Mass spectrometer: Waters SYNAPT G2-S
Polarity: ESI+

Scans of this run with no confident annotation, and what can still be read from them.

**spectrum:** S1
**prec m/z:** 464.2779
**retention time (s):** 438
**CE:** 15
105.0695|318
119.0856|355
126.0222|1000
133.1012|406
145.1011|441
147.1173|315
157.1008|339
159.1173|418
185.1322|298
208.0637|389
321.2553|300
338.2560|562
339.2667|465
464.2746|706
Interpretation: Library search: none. No confident formula.

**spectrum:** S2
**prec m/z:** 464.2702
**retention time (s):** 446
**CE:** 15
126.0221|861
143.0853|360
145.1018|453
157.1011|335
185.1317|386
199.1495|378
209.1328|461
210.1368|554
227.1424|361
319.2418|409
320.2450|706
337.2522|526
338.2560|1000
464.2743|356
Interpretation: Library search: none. No confident formula.

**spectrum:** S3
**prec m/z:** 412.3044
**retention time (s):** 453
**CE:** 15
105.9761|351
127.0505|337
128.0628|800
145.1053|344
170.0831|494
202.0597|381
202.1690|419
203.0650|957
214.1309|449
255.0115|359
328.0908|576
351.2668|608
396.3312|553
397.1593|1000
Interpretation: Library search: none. No confident formula.

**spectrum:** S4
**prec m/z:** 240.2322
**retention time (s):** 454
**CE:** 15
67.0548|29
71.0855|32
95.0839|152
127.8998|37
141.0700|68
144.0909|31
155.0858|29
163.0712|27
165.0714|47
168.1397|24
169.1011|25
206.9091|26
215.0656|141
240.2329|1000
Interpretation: Tentative composition C15H30NO+. May be an in-source fragment.

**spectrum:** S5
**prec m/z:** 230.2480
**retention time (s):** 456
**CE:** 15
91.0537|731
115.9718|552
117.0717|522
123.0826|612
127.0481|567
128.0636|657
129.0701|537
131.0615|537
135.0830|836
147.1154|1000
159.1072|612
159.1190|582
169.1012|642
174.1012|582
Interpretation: Tentative composition C14H32NO+. This scan alone may not settle the call. Much of the strong signal is not assigned to this ion.

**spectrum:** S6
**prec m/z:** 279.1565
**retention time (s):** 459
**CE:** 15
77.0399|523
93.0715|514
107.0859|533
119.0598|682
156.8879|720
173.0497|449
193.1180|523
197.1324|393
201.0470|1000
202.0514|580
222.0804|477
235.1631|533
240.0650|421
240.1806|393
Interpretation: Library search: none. No confident formula.

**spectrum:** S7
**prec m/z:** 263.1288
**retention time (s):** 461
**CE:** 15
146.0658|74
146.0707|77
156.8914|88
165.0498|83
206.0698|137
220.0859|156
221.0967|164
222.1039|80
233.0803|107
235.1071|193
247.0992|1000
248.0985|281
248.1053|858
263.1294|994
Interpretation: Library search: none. Tentative formulas, best first: C16H15N4+ 0.36.

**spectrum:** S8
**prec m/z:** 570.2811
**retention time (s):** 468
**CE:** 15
79.0552|122 C6H7+
106.0509|156 C3H8NO3+
107.0840|118
117.0694|261 C9H9+
119.0864|169 C9H11+
121.1005|145 C9H13+
131.0867|129 C10H11+
133.1000|132
145.1008|163 C11H13+
155.0123|154
159.1158|131
306.9125|152
313.2741|900 C19H37O3+
385.2729|1000
Interpretation: Tentative composition C28H45NO9P+. Class: Glycerophospholipids. (p = 0.85) The spectrum may be mixed.

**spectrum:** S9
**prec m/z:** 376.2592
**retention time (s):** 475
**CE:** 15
125.0717|28 C6H9N2O+
126.0549|36 C6H8NO2+
191.1162|24
208.1438|19
209.1295|109 C11H17N2O2+
218.1280|51
219.1145|24
275.1756|115 C16H23N2O2+
292.2015|135 C16H26N3O2+ (C5H8O lost)
293.1852|113 C16H25N2O3+ (C5H9N lost)
302.1863|222 C17H24N3O2+ (C4H10O lost)
303.1894|42
358.2473|26
376.2592|1000 C21H34N3O3+ precursor
Interpretation: [M+H]+ of C21H33N3O3, probably CC(C)(C)C(=O)Nc1cc(NC(=O)C(C)(C)C)cc(NC(=O)C(C)(C)C)c1. (p = 0.70).
Ranked candidates for C21H33N3O3 [M+H]+: CC(C)(C)C(=O)Nc1cc(NC(=O)C(C)(C)C)cc(NC(=O)C(C)(C)C)c1 0.70 | none of these 0.30

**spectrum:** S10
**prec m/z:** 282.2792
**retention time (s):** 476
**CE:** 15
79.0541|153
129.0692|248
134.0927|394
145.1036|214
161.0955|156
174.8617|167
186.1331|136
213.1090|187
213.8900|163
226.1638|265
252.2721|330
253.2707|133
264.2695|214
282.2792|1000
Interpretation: Tentative composition C18H36NO+. The call may need more than this one scan. Much of the strong signal is not assigned to this ion.

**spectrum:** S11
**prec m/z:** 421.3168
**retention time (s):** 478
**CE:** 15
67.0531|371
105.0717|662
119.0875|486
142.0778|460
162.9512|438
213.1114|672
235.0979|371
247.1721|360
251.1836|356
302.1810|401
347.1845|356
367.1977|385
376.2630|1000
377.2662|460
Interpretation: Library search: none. No confident formula.

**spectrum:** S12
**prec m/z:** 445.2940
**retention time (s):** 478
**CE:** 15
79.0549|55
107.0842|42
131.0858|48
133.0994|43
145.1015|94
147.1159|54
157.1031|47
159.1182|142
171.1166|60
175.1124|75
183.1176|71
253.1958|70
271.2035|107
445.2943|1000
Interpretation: Tentative composition C27H41O5+.

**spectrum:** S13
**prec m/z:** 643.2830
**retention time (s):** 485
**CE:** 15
91.0553|72 C7H7+
161.1331|63 C12H17+
265.0091|64 C6H11NaO8P+
283.0189|1000 C6H13NaO9P+
284.0243|77
286.9882|63
463.2180|119
465.2359|253
545.3333|85
547.3482|192
547.3597|99
548.3585|118
565.3652|101
643.2841|526 C29H49NaO12P+ precursor
Interpretation: Tentatively the lipid LPI 20:4 (C29H49O12P, [M+Na]+). (p = 0.63)

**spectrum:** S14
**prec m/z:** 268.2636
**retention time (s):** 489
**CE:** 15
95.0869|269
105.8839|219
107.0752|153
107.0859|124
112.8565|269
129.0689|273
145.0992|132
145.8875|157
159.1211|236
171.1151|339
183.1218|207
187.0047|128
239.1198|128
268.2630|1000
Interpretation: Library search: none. No confident formula.

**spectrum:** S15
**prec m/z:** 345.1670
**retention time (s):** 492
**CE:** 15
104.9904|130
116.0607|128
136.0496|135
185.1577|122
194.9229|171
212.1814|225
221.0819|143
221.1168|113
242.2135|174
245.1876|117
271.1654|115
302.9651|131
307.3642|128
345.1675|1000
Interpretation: Tentative composition C18H26NaO5+. This scan alone may not settle the call.

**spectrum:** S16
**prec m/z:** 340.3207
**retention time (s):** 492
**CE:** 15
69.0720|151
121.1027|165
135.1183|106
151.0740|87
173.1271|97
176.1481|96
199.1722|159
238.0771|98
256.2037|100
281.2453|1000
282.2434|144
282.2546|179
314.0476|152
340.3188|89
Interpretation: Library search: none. No confident formula.

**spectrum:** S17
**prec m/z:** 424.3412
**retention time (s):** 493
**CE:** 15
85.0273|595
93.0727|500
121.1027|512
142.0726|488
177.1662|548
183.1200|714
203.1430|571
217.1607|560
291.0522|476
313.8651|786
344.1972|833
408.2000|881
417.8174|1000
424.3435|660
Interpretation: The ion is C25H46NO4+. This scan alone may not settle the call. Much of the strong signal is not assigned to this ion.

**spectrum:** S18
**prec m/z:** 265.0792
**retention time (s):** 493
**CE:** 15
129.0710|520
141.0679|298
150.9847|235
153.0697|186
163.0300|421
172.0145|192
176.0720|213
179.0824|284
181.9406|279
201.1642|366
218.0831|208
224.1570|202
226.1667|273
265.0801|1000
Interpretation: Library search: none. No confident formula.

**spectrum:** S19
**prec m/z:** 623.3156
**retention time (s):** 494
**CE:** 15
142.0881|66
261.1280|47 C19H17O+
265.0078|59 C6H11NaO8P+
283.0185|181 C6H13NaO9P+
341.3054|283 C21H41O3+
341.3142|68
359.1048|52
443.2468|144
443.2562|195 C21H41NaO6P+
461.2652|45 C21H43NaO7P+
525.3727|161
526.3786|69
605.1053|60
623.3160|1000 C27H53NaO12P+ precursor
Interpretation: Probably LPI 18:0, C27H53O12P, as [M+Na]+. This scan alone may not settle the call. (p = 0.71)

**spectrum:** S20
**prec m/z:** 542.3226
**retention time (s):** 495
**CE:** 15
86.0969|118 C5H12N+
125.0002|113 C2H6O4P+
184.0736|1000 C5H15NO4P+
185.0769|60
542.3221|36 C28H49NO7P+ precursor
Interpretation: The ion is C28H49NO7P+. (p = 1.00)

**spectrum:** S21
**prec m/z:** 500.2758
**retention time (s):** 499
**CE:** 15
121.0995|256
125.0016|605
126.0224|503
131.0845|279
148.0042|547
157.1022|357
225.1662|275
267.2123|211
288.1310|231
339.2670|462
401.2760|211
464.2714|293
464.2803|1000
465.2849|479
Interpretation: Tentative composition C25H43NO7P+. This scan alone may not settle the call.

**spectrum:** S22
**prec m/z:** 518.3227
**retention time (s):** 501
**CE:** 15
86.0963|81 C5H12N+
104.1074|97 C5H14NO+
124.9993|185 C2H6O4P+
148.0051|130
184.0743|1000 C5H15NO4P+
185.0763|73
458.2354|91
459.2390|86
479.3127|81 C24H48O7P+ (C2HN lost)
486.2532|55
486.2645|171
504.2748|72
518.3150|89
518.3262|162 C26H49NO7P+ precursor
Interpretation: Ion C26H49NO7P+, likely [M+H]+ of C26H48NO7P; structure open. Class: Glycerophospholipids. (p = 0.76)

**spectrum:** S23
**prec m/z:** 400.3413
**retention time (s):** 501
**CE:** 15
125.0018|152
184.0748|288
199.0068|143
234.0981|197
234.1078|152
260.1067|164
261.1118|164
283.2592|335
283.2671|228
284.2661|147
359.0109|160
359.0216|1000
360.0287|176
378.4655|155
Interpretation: Tentative composition C23H46NO4+. Much of the strong signal is not assigned to this ion.

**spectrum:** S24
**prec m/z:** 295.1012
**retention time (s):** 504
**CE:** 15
131.0608|96 C8H7N2+
133.0765|759 C8H9N2+
134.0795|71
136.0224|396 C7H6NS+
163.0328|991 C8H7N2S+
164.0380|201
165.0281|39
221.0954|123 C14H11N3+•
222.1025|68 C14H12N3+ (C2H3NS lost)
236.1183|317 C15H14N3+ (CHNS lost)
237.1256|174 C15H15N3+•
261.1129|51 C16H13N4+ (H2S lost)
280.0779|48
295.1010|1000 C16H15N4S+ precursor
Interpretation: Tentative composition C16H15N4S+. (p = 0.69)

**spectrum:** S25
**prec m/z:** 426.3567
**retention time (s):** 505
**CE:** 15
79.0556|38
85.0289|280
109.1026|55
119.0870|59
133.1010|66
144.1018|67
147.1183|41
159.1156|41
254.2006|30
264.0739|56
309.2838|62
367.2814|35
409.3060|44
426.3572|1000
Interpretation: The ion is C25H48NO4+. This scan alone may not settle the call.

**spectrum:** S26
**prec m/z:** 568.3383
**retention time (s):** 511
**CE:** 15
86.0967|85 C5H12N+
125.0002|86 C2H6O4P+
184.0739|1000 C5H15NO4P+
185.0768|49
568.3392|36 C30H51NO7P+ precursor
Interpretation: Probably LPC 22:6, C30H50NO7P, as [M+H]+. (p = 0.83)

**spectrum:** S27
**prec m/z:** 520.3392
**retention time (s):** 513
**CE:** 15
86.0968|98 C5H12N+
125.0002|107 C2H6O4P+
184.0740|1000 C5H15NO4P+
185.0768|51
Interpretation: Probably LPC 18:2, C26H50NO7P, as [M+H]+. (p = 0.84)

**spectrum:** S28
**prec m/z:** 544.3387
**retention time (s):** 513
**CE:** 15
86.0968|90 C5H12N+
125.0001|87 C2H6O4P+
184.0738|1000 C5H15NO4P+
185.0770|46
Interpretation: Tentatively the lipid LPC 20:4 (C28H50NO7P, [M+H]+). (p = 0.53)

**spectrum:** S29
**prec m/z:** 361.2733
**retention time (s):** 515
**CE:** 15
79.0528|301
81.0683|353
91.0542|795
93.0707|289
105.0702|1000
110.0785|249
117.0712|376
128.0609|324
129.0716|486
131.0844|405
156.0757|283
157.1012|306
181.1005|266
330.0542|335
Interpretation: The ion is C23H37O3+. This scan alone may not settle the call.
